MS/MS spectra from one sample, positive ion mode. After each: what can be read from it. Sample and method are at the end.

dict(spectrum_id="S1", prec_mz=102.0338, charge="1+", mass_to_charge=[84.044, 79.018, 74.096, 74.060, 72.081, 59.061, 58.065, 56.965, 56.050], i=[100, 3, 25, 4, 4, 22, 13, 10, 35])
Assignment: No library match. No confident formula. Retention time: 10.0 min.

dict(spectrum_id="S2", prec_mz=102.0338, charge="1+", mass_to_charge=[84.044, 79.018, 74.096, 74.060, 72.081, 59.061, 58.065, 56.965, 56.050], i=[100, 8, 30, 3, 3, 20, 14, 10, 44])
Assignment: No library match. No confident formula. Retention time: 10.0 min.

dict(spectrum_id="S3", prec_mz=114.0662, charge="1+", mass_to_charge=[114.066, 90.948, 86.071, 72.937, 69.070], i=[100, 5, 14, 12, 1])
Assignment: The ion is C4H8N3O+. A better scan would help confirm this. Retention time: 10.0 min.

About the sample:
Organism or sample type: Mus musculus
Preparation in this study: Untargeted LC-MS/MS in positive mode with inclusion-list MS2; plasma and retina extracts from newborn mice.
Study design: Study of how hypoxia-inducible factor 1 mediated protection against oxygen-induced retinopathy in newborn mice involves serine and 1-carbon metabolism. Untargeted metabolite profiling compares mice given a hypoxia mimetic with controls, in plasma and retina.
Run details: method: positive mode LC-MS/MS; material: retina
Dataset: MetaboLights MTBLS856 - GNPS Serine and 1-carbon metabolism are required for HIF-mediated protection against retinopathy of prematurity.
Accession: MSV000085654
